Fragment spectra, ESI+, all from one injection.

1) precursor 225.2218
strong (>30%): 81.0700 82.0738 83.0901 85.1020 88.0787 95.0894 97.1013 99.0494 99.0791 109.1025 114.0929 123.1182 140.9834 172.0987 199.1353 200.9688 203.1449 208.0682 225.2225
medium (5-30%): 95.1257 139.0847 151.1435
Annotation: Best ion formula, uncertain: C15H29O+. This scan alone may not settle the call. Some main peaks are unassigned, so the spectrum may be mixed. tR 7.4 min.

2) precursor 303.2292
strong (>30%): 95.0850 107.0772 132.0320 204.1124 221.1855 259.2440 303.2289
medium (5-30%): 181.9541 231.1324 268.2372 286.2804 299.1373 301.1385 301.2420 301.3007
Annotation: Ion formula C18H32NaO2+; adduct and structure open. This ion alone may not settle the call. tR 7.4 min.

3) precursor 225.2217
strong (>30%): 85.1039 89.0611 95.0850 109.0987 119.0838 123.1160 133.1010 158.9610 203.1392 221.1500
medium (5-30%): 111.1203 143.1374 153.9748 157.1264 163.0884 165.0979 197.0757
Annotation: Best ion formula, uncertain: C15H29O+. This scan alone may not settle the call. Some main peaks are unassigned, so the spectrum may be mixed. tR 7.5 min.

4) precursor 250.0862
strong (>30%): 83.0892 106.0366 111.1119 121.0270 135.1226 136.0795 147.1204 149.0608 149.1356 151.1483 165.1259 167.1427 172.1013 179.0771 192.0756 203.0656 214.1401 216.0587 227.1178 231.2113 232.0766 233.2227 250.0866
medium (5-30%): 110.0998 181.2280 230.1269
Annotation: Ion formula C16H12NO2+; adduct and structure open. This scan alone may not settle the call. Some main peaks are unassigned, so the spectrum may be mixed. tR 7.5 min.

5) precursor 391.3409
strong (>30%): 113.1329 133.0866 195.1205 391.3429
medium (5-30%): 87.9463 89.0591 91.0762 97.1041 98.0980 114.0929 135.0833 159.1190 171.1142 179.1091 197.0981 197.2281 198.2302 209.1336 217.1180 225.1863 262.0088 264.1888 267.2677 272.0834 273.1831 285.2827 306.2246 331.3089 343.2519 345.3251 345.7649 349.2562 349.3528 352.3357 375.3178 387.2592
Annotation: Best ion formula, uncertain: C22H47O5+. This scan alone may not settle the call. Some main peaks are unassigned, so the spectrum may be mixed. tR 7.5 min.

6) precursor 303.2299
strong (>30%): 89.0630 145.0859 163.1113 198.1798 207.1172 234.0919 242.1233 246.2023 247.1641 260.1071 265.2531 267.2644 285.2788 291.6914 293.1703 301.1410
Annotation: Ion formula C18H32NaO2+; adduct and structure open. This ion alone may not settle the call. Some main peaks are unassigned, so the spectrum may be mixed. tR 7.5 min.

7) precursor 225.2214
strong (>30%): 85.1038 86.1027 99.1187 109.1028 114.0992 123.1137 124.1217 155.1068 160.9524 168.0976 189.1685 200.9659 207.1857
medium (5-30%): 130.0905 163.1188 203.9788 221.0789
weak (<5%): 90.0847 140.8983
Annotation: Best ion formula, uncertain: C15H29O+. This scan alone may not settle the call. Some main peaks are unassigned, so the spectrum may be mixed. tR 7.6 min.

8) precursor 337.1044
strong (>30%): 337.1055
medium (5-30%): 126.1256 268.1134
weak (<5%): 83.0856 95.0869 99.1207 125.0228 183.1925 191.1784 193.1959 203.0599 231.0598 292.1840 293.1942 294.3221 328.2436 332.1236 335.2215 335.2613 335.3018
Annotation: Best ion formula, uncertain: C18H18NaO5+. This ion alone may not settle the call. tR 7.6 min.

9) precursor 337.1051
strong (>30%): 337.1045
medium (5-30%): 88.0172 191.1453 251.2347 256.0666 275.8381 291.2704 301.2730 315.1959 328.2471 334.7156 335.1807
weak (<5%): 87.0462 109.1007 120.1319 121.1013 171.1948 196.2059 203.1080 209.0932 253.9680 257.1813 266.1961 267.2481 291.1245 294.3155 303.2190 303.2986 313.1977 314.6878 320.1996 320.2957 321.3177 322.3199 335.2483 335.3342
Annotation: Best ion formula, uncertain: C18H18NaO5+. This ion alone may not settle the call. tR 7.7 min.

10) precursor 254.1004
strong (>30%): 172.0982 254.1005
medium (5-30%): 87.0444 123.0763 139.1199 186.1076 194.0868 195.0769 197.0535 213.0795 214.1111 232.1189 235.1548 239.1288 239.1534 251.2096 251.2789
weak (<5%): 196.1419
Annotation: Best ion formula, uncertain: C10H17NNaO5+. This scan alone may not settle the call. tR 7.7 min.

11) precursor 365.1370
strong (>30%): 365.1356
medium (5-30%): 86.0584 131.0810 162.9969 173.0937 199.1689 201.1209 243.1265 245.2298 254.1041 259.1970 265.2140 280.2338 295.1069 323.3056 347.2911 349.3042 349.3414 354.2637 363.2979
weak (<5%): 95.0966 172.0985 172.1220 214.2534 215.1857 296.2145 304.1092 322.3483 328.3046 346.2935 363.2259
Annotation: Ion formula C20H22NaO5+; adduct and structure open. This ion alone may not settle the call. tR 7.8 min.

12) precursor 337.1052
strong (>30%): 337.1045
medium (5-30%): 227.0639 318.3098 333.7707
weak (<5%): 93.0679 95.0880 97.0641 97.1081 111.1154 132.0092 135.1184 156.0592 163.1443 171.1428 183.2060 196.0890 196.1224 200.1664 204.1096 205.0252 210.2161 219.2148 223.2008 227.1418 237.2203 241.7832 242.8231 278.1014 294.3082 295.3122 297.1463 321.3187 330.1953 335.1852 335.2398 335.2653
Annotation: Best ion formula, uncertain: C18H18NaO5+. tR 7.9 min.

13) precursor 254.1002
strong (>30%): 172.0963 [C8H14NO3+] 254.1010 [C10H17NNaO5+ precursor]
medium (5-30%): 78.0711 87.0432 [C4H7O2+] 105.0398 133.0849 [C6H13O3+] 139.1104 163.1468 167.0887 173.1062 177.1613 181.1021 185.1026 186.1111 193.2014 194.0758 195.1295 196.1084 196.1418 209.1133 212.1401 214.1163 227.1177 231.1051 235.2064 235.2399 239.1374
weak (<5%): 95.0830 172.8166 173.8217 176.1624 252.2598
Annotation: Tentatively 2-[acetyl(2-acetyloxyethyl)amino]ethyl acetate, CC(=O)OCCN(CCOC(C)=O)C(C)=O (C10H17NO5, [M+Na]+). This scan alone may not settle the call. (p = 0.58). tR 7.9 min.
Ranked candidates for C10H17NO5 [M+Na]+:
- 2-[acetyl(2-acetyloxyethyl)amino]ethyl acetate, CC(=O)OCCN(CCOC(C)=O)C(C)=O: 58%
- something else: 42%

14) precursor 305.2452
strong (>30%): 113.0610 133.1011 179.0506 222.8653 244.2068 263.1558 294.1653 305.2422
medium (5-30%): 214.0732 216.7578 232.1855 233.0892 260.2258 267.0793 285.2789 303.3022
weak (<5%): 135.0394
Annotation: Ion formula C18H34NaO2+; adduct and structure open. This ion alone may not settle the call. tR 7.9 min.

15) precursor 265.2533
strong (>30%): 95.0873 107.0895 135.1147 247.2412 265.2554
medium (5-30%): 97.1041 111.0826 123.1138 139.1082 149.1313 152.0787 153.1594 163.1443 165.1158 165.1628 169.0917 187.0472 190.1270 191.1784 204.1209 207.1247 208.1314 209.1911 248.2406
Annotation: Ion formula C18H33O+; adduct and structure open. Some main peaks are unassigned, so the spectrum may be mixed. tR 7.9 min.

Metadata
Sample origin: Homo sapiens
MS platform: maXis (Bruker Daltonics maXis series)
Preparation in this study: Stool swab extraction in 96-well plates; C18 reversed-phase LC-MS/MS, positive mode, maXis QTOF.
Material: human stool
Title: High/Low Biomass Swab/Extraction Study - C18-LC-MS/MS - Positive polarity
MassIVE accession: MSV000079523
